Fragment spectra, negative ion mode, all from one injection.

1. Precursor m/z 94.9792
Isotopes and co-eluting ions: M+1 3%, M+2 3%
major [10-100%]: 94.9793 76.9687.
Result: Likely inorganic or metal-containing ion. Confidence 0.65. tR 1378 s.

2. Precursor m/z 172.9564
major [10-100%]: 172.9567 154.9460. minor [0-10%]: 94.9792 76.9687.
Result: Precursor loses H2O to 154.9460. Formula candidates: C7H3Cl2O- (score 0.51, explains 61%). Top candidate: [M-H]- of C7H4Cl2O. tR 1458 s.

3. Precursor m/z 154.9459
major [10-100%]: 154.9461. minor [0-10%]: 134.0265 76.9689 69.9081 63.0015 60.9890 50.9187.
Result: Likely inorganic or metal-containing ion. A better scan would help confirm this. Confidence 0.78. tR 1522 s.

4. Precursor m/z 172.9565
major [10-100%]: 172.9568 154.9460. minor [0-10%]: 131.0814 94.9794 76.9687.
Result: Likely inorganic or metal-containing ion. Confidence 0.80. tR 1382 s.

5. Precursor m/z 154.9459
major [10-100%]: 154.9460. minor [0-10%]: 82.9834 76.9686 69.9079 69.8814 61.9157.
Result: Likely inorganic or metal-containing ion. Confidence 0.65. tR 1597 s.

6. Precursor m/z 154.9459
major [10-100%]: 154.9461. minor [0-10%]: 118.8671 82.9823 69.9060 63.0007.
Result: Likely inorganic or metal-containing ion. Confidence 0.65. tR 1267 s.

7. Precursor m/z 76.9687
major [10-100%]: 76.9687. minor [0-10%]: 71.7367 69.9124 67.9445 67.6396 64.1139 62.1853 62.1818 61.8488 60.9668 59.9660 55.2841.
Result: Likely inorganic or metal-containing ion. Confidence 0.65. tR 1771 s.

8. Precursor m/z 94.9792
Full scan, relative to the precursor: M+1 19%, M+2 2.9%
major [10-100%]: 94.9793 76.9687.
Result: Likely inorganic or metal-containing ion. Confidence 0.65. tR 1302 s.

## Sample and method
Organism: Mus musculus
MS platform: Thermo Q Exactive Orbitrap
Preparation in this study: Retinas extracted in 80% methanol with isotope-labelled amino acid standards, bead homogenized, dried, reconstituted in water. Z-HILIC/pHILIC column, pH 9 gradient, Q Exactive Orbitrap with polarity switching.
Treatment: vehicle (PBS)
Strain: C57BL/6J
Material: retina
Health: oxygen-induced retinopathy
Time: postnatal day 17
Title: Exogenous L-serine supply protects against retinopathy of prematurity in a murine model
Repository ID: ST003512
